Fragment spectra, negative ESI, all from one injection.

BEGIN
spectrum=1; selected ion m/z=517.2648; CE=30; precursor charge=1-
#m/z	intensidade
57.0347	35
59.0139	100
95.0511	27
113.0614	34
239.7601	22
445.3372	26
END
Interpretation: Best ion formula, uncertain: C25H41O11-. Another ion of the same compound would help confirm this. The spectrum may be mixed. Retention 837 s.
Assigned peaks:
  57.0347 = C3H5O-
  59.0139 = C2H3O2-
  95.0511 = C6H7O-
  113.0614 = C6H9O2-

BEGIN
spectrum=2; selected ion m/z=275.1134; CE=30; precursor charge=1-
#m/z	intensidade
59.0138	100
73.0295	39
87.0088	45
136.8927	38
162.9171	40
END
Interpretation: Best ion formula, uncertain: C12H19O7-. The spectrum may be mixed. Retention 837 s.
Assigned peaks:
  59.0138 = C2H3O2-
  73.0295 = C3H5O2-
  87.0088 = C3H3O3-

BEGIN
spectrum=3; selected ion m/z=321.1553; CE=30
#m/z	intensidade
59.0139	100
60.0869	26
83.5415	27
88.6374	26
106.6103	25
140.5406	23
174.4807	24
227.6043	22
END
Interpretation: Composition C14H25O8-; not identified further. A better scan would help confirm this. Some main peaks are unassigned, so the spectrum may be mixed. Retention 837 s.

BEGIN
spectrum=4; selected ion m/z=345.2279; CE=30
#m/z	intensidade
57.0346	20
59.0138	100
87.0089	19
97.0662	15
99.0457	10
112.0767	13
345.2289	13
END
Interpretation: Formula: undetermined. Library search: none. The spectrum may be mixed. Retention 837 s.

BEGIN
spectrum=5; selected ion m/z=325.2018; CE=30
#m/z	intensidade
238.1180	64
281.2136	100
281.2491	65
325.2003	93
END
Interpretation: Best ion formula, uncertain: C18H29O5-. The spectrum may be mixed. Retention 837 s.

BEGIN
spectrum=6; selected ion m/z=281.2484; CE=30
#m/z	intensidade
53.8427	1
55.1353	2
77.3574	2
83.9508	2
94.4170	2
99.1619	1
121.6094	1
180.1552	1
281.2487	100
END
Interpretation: Best ion formula, uncertain: C18H33O2-. A better scan would help confirm this. Retention 838 s.

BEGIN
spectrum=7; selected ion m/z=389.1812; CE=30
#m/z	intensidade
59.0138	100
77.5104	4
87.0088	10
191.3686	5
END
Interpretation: Best ion formula, uncertain: C18H29O9-. The spectrum may be mixed. Retention 838 s.
Assigned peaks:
  59.0138 = C2H3O2-
  87.0088 = C3H3O3-

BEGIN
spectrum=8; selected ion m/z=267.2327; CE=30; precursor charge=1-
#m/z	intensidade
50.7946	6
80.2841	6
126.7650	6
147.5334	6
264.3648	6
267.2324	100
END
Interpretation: Composition C17H31O2-; not identified further. May be an in-source fragment. Retention 838 s.

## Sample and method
Species: Caenorhabditis elegans
Instrument: Thermo Orbitrap ID-X Tribrid
Preparation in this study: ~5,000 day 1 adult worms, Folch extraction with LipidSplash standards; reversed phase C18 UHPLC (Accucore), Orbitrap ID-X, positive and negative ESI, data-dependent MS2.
Method: negative mode lipidomics, C18
Material: whole worms (day 1 adults)
Time: day 1 adult
Genotype: osm-8(dr170) mutant
Medium: NGM plates with OP50, 51 mM NaCl
Data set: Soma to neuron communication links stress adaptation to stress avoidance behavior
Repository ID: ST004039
